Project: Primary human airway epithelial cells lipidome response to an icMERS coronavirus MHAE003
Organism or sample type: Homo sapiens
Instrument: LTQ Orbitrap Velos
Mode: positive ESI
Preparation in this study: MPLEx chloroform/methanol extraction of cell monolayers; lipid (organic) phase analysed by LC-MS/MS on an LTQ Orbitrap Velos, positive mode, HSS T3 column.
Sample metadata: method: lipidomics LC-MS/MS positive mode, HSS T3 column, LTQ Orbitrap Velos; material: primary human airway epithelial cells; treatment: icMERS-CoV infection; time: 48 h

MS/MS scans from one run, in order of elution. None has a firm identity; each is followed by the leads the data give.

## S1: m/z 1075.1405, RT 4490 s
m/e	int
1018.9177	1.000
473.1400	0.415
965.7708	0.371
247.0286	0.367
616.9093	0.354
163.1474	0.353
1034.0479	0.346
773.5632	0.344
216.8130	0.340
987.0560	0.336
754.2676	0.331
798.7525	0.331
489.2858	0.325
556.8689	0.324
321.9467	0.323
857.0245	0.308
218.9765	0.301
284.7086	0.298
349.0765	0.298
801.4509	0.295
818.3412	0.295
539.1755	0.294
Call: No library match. No confident formula. Small ions: 163.1474 C12H19+.

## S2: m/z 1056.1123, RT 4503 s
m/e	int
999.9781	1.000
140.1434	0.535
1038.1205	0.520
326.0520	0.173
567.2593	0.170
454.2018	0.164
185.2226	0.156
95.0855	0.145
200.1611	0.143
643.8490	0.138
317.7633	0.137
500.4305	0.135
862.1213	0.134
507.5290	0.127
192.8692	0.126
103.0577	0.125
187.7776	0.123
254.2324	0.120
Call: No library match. No confident formula. Small ions: 140.1434 C9H18N+, 95.0855 C7H11+.

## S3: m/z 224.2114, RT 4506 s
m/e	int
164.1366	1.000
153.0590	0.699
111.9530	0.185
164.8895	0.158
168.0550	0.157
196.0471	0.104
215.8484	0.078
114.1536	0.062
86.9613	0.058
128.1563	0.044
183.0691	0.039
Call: The ion is C13H26N3+. A better scan would help confirm this. Much of the strong signal is not assigned to this ion.

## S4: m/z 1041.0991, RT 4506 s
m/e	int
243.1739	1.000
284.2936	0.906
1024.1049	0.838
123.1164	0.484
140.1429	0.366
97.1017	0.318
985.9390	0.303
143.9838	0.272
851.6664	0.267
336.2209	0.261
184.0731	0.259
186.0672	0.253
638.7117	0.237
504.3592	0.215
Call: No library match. No confident formula. Small ions: 140.1429 C9H18N+, 123.1164 C9H15+, 97.1017 C7H13+.

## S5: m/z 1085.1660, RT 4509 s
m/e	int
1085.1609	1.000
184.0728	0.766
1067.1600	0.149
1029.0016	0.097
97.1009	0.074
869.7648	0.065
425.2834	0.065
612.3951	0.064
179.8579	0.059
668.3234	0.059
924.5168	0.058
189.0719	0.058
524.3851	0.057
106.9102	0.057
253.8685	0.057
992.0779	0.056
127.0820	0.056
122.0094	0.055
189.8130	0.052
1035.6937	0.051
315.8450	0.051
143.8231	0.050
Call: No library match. No confident formula. Losses from the precursor: H2O to 1067.1600. Small ions: 97.1009 C7H13+.

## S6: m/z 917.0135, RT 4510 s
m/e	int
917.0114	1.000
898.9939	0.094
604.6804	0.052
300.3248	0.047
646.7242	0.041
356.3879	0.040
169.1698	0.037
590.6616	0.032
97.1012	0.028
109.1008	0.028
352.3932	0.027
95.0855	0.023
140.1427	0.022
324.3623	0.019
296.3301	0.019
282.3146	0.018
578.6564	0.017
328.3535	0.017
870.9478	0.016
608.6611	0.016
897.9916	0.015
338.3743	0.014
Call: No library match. No confident formula. Small ions: 169.1698 C10H21N2+, 140.1427 C9H18N+, 109.1008 C8H13+, 97.1012 C7H13+, 95.0855 C7H11+.

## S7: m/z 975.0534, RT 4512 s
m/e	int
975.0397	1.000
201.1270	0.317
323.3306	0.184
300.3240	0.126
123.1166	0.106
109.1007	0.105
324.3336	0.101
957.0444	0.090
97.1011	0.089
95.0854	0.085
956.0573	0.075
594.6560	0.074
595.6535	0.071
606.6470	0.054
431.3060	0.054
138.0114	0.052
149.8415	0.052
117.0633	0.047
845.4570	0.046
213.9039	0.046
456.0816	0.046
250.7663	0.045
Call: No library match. No confident formula. Losses from the precursor: H2O to 957.0444. Small ions: 123.1166 C9H15+, 109.1007 C8H13+, 97.1011 C7H13+, 95.0854 C7H11+.

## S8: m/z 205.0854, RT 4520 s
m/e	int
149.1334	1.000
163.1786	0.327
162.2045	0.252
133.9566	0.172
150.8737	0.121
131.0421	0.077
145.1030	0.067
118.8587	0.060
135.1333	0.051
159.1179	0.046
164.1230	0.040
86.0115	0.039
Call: Best ion formula, uncertain: C12H13O3+. A better scan would help confirm this. Much of the strong signal is not assigned to this ion.
